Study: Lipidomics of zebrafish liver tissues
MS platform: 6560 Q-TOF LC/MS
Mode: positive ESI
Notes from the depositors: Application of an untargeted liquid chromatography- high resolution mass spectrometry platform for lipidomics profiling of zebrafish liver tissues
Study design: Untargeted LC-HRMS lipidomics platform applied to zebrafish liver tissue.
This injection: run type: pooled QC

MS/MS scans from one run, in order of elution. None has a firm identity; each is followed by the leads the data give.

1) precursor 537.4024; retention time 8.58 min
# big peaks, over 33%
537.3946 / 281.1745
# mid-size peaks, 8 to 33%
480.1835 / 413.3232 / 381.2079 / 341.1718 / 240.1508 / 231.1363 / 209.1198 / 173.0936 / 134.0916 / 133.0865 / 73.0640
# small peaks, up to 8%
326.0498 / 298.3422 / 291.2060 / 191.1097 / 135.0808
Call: Small ions: 135.0808 C9H11O+, 133.0865 C6H13O3+. Commonly read as 133.0865 (polyethylene glycol unit), though other structures fit.

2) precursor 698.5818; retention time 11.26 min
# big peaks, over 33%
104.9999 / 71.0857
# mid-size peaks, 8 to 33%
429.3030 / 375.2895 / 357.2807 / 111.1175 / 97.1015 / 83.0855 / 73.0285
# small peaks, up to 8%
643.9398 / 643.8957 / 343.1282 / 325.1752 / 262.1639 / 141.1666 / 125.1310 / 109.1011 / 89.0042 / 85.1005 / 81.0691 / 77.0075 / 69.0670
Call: Small ions: 111.1175 C8H15+, 97.1015 C7H13+, 85.1005 C6H13+, 83.0855 C6H11+, 73.0285 C3H5O2+, 71.0857 C5H11+.

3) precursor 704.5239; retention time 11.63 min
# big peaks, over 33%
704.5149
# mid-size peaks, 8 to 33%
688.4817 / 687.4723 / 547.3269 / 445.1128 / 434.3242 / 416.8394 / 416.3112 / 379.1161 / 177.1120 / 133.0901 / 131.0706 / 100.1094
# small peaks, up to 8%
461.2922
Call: Composition C34H74NO13+; not identified further. This scan alone may not settle the call.

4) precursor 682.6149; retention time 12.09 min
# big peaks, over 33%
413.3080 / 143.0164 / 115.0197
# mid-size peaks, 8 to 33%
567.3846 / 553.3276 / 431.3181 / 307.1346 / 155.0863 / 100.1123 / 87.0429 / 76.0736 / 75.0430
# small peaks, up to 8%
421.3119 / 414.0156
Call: Small ions: 155.0863 C12H11+, 100.1123 C6H14N+, 87.0429 C4H7O2+, 75.0430 C3H7O2+.

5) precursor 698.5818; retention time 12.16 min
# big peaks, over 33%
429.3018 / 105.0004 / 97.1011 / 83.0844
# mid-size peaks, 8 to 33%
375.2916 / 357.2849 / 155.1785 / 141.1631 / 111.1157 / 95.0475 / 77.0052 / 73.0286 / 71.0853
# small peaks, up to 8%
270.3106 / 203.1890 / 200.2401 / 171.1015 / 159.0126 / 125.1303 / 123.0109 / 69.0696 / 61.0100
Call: Small ions: 155.1785 C11H23+, 141.1631 C10H21+, 111.1157 C8H15+, 97.1011 C7H13+, 83.0844 C6H11+, 73.0286 C3H5O2+, 71.0853 C5H11+, 69.0696 C5H9+.
